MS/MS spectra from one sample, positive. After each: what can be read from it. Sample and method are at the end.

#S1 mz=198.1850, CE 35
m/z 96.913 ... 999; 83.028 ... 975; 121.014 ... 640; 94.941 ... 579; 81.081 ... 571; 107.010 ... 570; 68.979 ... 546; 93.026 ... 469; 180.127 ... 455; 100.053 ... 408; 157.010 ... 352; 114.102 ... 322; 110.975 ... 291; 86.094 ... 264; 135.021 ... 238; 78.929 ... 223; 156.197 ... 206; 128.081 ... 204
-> Tentative composition C12H24NO+. Some main peaks are unassigned, so the spectrum may be mixed. Retention 3854 s.

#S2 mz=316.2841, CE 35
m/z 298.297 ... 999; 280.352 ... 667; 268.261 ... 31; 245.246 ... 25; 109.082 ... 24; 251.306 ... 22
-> Tentative composition C18H38NO3+. A better scan would help confirm this. Some main peaks are unassigned, so the spectrum may be mixed. Retention 3869 s.

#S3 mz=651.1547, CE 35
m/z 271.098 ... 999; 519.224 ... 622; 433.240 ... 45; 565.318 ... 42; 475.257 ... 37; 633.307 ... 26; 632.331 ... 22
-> Candidate ion formulas, none certain: C35H33FKN2O3S2+ (score 0.09, explains 83%). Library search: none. Retention 3871 s.

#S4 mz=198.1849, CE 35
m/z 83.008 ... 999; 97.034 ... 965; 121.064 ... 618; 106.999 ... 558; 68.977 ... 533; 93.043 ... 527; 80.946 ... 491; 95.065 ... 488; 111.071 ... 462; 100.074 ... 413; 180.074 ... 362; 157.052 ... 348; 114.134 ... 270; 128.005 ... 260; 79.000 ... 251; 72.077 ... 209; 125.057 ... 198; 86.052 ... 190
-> Tentative composition C12H24NO+. Some main peaks are unassigned, so the spectrum may be mixed. Retention 3875 s.

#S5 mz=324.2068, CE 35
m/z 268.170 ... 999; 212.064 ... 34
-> Tentative composition C20H26N3O+. Retention 3881 s.
Peak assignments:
- 268.170: C18H22NO+ loss of C2H4N2

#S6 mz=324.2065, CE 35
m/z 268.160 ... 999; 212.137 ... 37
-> Tentative composition C20H26N3O+. A better scan would help confirm this. Retention 3884 s.

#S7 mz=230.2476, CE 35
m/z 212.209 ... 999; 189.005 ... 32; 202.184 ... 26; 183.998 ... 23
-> Tentative composition C14H32NO+. Some main peaks are unassigned, so the spectrum may be mixed. Retention 3920 s.

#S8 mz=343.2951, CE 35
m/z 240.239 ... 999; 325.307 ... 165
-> Tentative composition C19H39N2O3+. A better scan would help confirm this. Retention 3929 s.

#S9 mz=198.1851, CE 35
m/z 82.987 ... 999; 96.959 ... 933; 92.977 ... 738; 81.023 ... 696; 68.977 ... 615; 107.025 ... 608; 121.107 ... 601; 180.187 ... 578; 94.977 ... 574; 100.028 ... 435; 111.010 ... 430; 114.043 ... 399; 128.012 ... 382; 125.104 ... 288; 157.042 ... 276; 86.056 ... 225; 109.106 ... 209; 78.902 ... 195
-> Tentative composition C12H24NO+. Some main peaks are unassigned, so the spectrum may be mixed. Retention 3931 s.

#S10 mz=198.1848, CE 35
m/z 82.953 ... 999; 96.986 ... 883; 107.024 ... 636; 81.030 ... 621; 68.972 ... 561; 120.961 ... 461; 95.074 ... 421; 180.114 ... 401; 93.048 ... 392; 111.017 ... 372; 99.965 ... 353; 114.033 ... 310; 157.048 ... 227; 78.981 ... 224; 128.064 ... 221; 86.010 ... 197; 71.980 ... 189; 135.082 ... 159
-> Tentative composition C12H24NO+. Some main peaks are unassigned, so the spectrum may be mixed. Retention 3966 s.

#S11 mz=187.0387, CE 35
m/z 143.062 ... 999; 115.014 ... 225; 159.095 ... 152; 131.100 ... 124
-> Likely inorganic or metal-containing ion. A better scan would help confirm this. Retention 4009 s.

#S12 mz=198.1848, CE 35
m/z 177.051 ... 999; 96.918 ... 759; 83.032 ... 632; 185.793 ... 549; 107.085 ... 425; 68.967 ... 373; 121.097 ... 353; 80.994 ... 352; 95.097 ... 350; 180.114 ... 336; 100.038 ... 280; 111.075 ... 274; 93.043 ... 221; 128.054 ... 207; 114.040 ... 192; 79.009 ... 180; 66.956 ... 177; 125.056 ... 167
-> No formula scored well. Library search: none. The spectrum may be mixed. Retention 4047 s.

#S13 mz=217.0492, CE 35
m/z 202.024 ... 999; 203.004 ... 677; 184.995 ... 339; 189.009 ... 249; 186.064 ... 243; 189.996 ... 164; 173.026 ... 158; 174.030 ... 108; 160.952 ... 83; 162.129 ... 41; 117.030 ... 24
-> Tentative composition C12H9O4+. Some main peaks are unassigned, so the spectrum may be mixed. Retention 4051 s.

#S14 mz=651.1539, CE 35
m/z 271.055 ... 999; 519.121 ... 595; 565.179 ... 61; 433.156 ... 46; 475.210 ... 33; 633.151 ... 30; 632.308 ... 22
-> Tentative composition C29H31O17+. Retention 4073 s.
Chance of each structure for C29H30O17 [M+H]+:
- Malonylapiin, O=C(O)CC(=O)OCC1OC(Oc2cc(O)c3c(=O)cc(-c4ccc(O)cc4)oc3c2)C(OC2OCC(O)(CO)C2O)C(O)C1O: 0.23
- other: 0.77

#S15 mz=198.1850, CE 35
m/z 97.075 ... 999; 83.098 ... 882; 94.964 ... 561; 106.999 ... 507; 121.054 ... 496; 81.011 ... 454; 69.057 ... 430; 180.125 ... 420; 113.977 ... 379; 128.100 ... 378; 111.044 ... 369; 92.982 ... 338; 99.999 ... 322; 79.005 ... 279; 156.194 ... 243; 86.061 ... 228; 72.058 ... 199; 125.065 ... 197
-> Tentative composition C12H24NO+. Some main peaks are unassigned, so the spectrum may be mixed. The spectrum may be mixed. Retention 4095 s.

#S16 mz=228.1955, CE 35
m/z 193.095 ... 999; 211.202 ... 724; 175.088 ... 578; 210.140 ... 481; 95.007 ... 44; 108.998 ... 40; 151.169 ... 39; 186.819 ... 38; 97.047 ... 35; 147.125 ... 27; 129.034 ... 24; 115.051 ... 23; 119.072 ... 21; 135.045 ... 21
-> Tentative composition C13H26NO2+. Some main peaks are unassigned, so the spectrum may be mixed. Retention 4205 s.

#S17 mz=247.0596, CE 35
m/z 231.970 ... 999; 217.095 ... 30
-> The ion is C13H11O5+. A better scan would help confirm this. Some main peaks are unassigned, so the spectrum may be mixed. Retention 4282 s.

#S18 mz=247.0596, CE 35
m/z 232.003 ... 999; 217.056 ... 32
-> The ion is C13H11O5+. A better scan would help confirm this. Some main peaks are unassigned, so the spectrum may be mixed. Retention 4283 s.

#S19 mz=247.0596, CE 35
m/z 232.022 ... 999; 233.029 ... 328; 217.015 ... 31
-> The ion is C13H11O5+. A better scan would help confirm this. Some main peaks are unassigned, so the spectrum may be mixed. Retention 4288 s.

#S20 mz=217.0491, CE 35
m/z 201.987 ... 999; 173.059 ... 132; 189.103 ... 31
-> The ion is C12H9O4+. A better scan would help confirm this. Some main peaks are unassigned, so the spectrum may be mixed. Retention 4291 s.

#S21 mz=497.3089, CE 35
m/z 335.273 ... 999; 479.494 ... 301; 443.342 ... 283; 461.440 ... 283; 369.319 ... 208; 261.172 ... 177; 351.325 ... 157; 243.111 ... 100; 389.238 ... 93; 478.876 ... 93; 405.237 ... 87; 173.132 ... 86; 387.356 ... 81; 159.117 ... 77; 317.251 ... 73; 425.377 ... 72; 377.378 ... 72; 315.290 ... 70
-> Fragments with one fitting formula: 173.132 C13H17+, 159.117 C12H15+. No formula scored well. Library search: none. Retention 4293 s.

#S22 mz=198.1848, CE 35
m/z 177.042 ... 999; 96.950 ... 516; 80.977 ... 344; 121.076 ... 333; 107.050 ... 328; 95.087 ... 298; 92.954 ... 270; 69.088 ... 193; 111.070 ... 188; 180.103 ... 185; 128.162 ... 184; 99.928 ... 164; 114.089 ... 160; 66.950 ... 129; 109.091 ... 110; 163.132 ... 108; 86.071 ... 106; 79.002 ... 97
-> No formula scored well. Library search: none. The spectrum may be mixed. Retention 4320 s.

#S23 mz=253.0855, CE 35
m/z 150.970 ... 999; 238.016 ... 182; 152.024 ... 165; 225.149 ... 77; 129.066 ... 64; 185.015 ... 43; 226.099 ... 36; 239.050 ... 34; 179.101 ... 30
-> Fragments with one fitting formula: 129.066 C5H9N2O2+. Candidate ion formulas, none certain: C8H17N2O5S+ (score 0.13, explains 47%). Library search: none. Retention 4367 s.

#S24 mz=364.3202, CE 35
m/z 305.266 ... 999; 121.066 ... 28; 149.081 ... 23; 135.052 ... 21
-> Tentative composition C23H42NO2+. Some main peaks are unassigned, so the spectrum may be mixed. Retention 4414 s.

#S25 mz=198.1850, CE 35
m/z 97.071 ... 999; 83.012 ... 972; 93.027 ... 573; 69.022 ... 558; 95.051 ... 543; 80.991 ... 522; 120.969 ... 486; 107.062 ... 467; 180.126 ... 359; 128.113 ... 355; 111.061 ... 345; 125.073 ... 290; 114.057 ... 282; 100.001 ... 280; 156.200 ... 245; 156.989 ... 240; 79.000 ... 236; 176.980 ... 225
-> Tentative composition C12H24NO+. Some main peaks are unassigned, so the spectrum may be mixed. Retention 4424 s.

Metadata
Listed for the study as a whole: Petroselinum crispum, blank sample
Instrument: LTQ-FT (Thermo Fisher Scientific)
Run details: cultivar: Paramount; tissue: shoot; organism: Petroselinum crispum
Data set: LC-MS analysis of parsley
